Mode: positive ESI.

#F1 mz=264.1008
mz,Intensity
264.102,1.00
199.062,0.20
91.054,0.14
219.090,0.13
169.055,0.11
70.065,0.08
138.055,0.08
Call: Ion formula probably C17H14NO2+. A better scan would help confirm this. Estimated probability 0.69. It comes off at 4.4 min.
Peak formulas, by exact mass: 91.054 = C7H7+ | 138.055 = C7H8NO2+ | 264.102 = C17H14NO2+ precursor

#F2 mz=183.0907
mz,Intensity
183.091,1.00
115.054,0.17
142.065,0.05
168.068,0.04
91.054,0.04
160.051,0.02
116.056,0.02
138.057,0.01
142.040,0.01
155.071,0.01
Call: Likely Harman, Cc1nccc2c1[nH]c1ccccc12 (C12H10N2, [M+H]+). Likely class: Harmala alkaloids. Estimated probability 0.89. It comes off at 4.4 min.
Chance of each structure for C12H10N2 [M+H]+: Harman, Cc1nccc2c1[nH]c1ccccc12: 89% | other: 11%
Peak formulas, by exact mass: 91.054 = C7H7+ loss of C5H4N2 | 115.054 = C9H7+ loss of C3H4N2 | 142.065 = C10H8N+ loss of C2H3N | 183.091 = C12H11N2+ precursor

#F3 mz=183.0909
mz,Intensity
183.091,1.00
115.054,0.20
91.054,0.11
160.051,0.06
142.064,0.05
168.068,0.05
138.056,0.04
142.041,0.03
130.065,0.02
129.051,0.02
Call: Likely Harman, Cc1nccc2c1[nH]c1ccccc12 (C12H10N2, [M+H]+). Likely class: Harmala alkaloids. Estimated probability 0.89. It comes off at 4.5 min.
Chance of each structure for C12H10N2 [M+H]+: Harman, Cc1nccc2c1[nH]c1ccccc12: 89% | other: 11%
Peak formulas, by exact mass: 91.054 = C7H7+ loss of C5H4N2 | 115.054 = C9H7+ loss of C3H4N2 | 130.065 = C9H8N+ loss of C3H3N | 142.064 = C10H8N+ loss of C2H3N | 183.091 = C12H11N2+ precursor

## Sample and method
Organism or sample type: Burkholderia
Acquired on: impact
Time: 48 h
Extract: ethyl acetate
Strain: Burkholderia thailandensis E264
Medium: LB
Title: Burkholderia trimethoprim LB
MassIVE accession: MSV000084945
